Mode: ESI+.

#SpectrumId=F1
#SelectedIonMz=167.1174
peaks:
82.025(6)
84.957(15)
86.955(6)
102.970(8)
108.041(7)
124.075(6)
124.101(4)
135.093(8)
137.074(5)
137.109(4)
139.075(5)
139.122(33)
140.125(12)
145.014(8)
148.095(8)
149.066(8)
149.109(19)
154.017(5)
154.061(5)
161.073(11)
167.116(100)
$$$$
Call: Tentative composition C9H15N2O+. A better scan would help confirm this. Eluted at 11.4 min.

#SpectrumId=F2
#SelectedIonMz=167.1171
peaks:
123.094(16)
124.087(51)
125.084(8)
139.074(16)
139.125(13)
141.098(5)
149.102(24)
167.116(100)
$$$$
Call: Tentative composition C9H15N2O+. A better scan would help confirm this. Eluted at 11.8 min.

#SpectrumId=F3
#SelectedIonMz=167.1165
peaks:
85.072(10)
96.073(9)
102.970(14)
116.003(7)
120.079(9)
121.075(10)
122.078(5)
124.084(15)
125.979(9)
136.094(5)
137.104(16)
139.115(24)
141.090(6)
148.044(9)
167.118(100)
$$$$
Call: Tentative composition C9H15N2O+. A better scan would help confirm this. Eluted at 11.6 min.

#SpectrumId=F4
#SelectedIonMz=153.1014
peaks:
94.063(1) C6H8N+ (loss of C2H5NO)
95.059(1) C5H7N2+ (loss of C3H6O)
96.067(1)
107.058(2)
108.064(1)
108.079(2) C7H10N+ (loss of CH3NO)
109.074(1) C6H9N2+ (loss of C2H4O)
110.062(2)
111.968(1)
120.062(2)
122.081(2)
123.090(21) C7H11N2+ (loss of CH2O)
124.097(2)
125.067(2)
129.980(1)
131.971(1)
135.091(17) C8H11N2+ (loss of H2O)
136.092(2)
138.083(1)
141.008(2)
146.995(2)
153.102(100) C8H13N2O+ (precursor)
$$$$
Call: C8H13N2O+; most likely C8H12N2O as [M+H]+. No structure assigned. A better scan would help confirm this. Estimated probability 0.80. Eluted at 11.4 min.

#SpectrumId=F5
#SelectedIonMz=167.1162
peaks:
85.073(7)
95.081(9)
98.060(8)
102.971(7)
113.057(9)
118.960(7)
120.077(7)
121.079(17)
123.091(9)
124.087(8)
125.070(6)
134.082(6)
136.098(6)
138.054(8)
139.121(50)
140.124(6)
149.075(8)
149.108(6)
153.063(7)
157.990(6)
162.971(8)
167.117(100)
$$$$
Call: Tentative composition C9H15N2O+. A better scan would help confirm this. Eluted at 11.6 min.

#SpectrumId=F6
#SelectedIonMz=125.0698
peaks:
84.955(8)
97.076(46) C5H9N2+ (loss of CO)
107.061(9) C6H7N2+ (loss of H2O)
125.071(100) C6H9N2O+ (precursor)
$$$$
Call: C6H9N2O+; most likely C6H8N2O as [M+H]+. No structure assigned. Estimated probability 0.85. Eluted at 11.4 min.

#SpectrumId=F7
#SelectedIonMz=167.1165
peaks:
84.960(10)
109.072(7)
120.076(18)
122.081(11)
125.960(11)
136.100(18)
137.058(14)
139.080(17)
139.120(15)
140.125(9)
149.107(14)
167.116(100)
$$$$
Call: Tentative composition C9H15N2O+. A better scan would help confirm this. Eluted at 11.7 min.

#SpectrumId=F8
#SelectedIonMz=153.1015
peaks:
74.937(2)
93.032(2) C6H5O+ (loss of C2H8N2)
99.085(2)
107.062(4)
108.065(2)
109.070(2)
110.060(2) C6H8NO+ (loss of C2H5N)
110.083(1)
111.051(2)
119.069(1)
122.080(4)
123.091(27) C7H11N2+ (loss of CH2O)
124.094(2)
125.066(2)
131.973(3)
135.090(24) C8H11N2+ (loss of H2O)
136.085(2)
153.101(100) C8H13N2O+ (precursor)
$$$$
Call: C8H13N2O+; most likely C8H12N2O as [M+H]+. No structure assigned. A better scan would help confirm this. Estimated probability 0.84. Eluted at 11.4 min.
Structure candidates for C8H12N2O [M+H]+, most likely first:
  CCc1cnc(CCO)cn1 (in silico): 0.06
  CCc1cncc(CCO)n1 (in silico): 0.04
  Cc1cnc(CCO)c(C)n1 (in silico): 0.03
  none of these: 0.87

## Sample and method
Acquired on: maXis 4G
Run type: blank
Study: AMG Bloom Attack
Tags: bacteria, cultures, bloom
